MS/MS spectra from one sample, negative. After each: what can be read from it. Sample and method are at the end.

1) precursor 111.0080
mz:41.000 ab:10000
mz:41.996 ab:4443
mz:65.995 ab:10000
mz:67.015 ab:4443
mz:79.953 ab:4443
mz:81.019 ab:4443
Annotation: Best ion formula, uncertain: C5H3O3-. Some main peaks are unassigned, so the spectrum may be mixed.

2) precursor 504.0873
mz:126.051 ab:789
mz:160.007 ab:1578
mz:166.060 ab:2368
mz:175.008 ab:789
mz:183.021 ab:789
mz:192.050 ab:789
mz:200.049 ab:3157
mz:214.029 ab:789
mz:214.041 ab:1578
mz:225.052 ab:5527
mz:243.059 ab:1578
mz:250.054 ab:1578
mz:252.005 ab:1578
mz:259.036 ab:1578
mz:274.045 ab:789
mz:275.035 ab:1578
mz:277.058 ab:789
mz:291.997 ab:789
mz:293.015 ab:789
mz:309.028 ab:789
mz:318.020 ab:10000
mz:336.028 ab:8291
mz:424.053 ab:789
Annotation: Tentative formulas, best first: C14H23N3O15P- (100% of fragment height).

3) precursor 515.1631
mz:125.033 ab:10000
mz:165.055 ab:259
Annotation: Tentative formulas, best first: C20H30ClF2N2O9- (100% of fragment height); C21H31F3O9P- (100% of fragment height).

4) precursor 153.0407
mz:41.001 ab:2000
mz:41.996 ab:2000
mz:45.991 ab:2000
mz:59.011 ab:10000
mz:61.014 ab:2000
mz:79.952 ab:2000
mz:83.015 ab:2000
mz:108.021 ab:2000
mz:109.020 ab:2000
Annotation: Tentative formulas, best first: C5H5N4O2- (22% of fragment height).

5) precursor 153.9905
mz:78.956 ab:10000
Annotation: C2H5NO5P-; most likely C2H6NO5P as [M-H]-. No structure assigned. Some main peaks are unassigned, so the spectrum may be mixed.

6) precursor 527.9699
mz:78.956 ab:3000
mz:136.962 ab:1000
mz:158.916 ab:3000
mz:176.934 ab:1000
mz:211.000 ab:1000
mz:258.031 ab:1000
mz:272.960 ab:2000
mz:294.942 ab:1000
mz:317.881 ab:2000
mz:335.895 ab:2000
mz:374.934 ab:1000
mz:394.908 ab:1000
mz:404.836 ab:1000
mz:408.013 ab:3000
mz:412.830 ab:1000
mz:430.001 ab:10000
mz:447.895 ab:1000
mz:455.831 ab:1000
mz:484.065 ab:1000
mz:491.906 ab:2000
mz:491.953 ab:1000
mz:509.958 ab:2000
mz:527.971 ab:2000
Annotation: Reads as inorganic or metal-containing ion.

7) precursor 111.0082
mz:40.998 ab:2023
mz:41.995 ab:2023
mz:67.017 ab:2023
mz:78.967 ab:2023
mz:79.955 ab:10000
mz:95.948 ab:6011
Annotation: Best ion formula, uncertain: C5H3O3-. Some main peaks are unassigned, so the spectrum may be mixed.

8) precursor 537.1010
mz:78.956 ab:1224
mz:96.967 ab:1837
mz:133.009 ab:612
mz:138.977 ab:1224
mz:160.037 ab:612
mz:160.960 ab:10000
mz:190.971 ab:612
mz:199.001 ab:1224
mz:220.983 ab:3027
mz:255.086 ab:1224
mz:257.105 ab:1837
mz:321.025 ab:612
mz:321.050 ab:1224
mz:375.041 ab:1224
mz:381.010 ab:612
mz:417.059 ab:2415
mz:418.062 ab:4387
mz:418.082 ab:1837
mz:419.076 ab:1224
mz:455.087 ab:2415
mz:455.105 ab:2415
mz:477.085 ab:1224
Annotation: Tentative formulas, best first: C23H25N2O9S2- (91% of fragment height). Mass differences fit C6H10O5 to 375.041.

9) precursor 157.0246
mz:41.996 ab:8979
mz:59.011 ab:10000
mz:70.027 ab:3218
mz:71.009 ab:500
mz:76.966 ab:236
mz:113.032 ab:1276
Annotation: C5H6N2O4, seen as [M-H]-; assigned to Dihydroorotic acid, O=C(O)C1CC(O)=NC(O)=N1. Some main peaks are unassigned, so the spectrum may be mixed.

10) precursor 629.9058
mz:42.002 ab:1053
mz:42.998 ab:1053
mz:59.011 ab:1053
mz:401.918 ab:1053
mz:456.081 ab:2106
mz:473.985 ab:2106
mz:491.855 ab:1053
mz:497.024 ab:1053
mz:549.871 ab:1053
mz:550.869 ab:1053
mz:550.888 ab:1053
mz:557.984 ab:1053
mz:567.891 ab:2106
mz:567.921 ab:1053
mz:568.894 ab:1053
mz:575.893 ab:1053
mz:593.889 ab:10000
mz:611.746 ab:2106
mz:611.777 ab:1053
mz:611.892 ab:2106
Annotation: Reads as inorganic or metal-containing ion.

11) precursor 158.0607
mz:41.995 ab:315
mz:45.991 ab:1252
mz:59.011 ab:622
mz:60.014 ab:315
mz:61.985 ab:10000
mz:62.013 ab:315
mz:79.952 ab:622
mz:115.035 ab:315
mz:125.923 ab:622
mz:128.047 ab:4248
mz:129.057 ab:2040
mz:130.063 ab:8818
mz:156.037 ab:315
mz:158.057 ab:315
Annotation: Composition C10H8NO-; not identified further.

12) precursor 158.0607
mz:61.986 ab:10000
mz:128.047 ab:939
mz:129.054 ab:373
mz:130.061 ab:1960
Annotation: Composition C10H8NO-; not identified further. Some main peaks are unassigned, so the spectrum may be mixed.

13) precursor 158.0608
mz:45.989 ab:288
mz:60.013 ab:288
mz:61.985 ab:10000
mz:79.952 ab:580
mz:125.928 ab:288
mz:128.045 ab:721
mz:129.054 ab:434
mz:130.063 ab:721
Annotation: Composition C10H8NO-; not identified further. Some main peaks are unassigned, so the spectrum may be mixed.

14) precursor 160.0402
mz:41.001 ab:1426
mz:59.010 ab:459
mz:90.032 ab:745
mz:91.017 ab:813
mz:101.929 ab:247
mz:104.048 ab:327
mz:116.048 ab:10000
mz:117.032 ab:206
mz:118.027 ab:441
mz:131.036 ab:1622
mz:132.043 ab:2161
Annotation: Mass differences fit CO to 132.043. Fragments with one fitting formula: 41.001 C2HO-.

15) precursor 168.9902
mz:78.957 ab:10000 O3P- (C3H6O3 lost)
mz:96.967 ab:2048
Annotation: [M-H]- of C3H7O6P; best candidate, uncertain: Glyceraldehyde 3-phosphate, O=CC(O)COP(=O)(O)O.
Candidates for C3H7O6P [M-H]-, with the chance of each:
  0.51 Glyceraldehyde 3-phosphate, O=CC(O)COP(=O)(O)O
  0.05 2-phosphonooxypropanoic acid, CC(OP(=O)(O)O)C(=O)O
  0.03 Glyceraldehyde 2-Phosphate, O=CC(CO)OP(=O)(O)O
  0.41 something else

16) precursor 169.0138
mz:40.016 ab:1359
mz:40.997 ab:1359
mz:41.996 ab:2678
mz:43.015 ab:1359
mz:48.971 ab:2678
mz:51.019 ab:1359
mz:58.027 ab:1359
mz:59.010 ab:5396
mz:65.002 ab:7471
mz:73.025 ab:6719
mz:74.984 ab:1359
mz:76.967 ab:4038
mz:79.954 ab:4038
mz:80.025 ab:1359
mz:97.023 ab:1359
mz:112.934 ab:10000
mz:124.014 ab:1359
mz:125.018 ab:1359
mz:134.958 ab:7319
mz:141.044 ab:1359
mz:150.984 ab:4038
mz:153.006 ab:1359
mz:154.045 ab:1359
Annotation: C7H5O5-; most likely C7H6O5 as [M-H]-. No structure assigned. Some main peaks are unassigned, so the spectrum may be mixed.

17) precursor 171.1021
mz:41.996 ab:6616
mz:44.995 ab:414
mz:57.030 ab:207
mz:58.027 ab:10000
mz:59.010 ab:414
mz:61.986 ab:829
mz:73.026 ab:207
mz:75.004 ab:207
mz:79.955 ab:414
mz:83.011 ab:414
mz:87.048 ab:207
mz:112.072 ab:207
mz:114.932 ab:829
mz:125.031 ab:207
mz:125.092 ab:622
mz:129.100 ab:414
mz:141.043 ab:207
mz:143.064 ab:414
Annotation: Best ion formula, uncertain: C9H15O3-. The call may need more than this one scan. Some main peaks are unassigned, so the spectrum may be mixed.

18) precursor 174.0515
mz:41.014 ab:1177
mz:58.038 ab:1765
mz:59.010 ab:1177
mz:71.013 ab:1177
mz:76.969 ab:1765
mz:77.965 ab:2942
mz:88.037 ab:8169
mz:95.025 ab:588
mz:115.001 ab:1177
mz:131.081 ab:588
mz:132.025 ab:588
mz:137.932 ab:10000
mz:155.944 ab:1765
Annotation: Composition C5H8N3O4-; not identified further. Some main peaks are unassigned, so the spectrum may be mixed.

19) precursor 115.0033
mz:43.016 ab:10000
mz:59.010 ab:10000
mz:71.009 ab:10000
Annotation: C4H3O4-; most likely C4H4O4 as [M-H]-. No structure assigned. Some main peaks are unassigned, so the spectrum may be mixed.
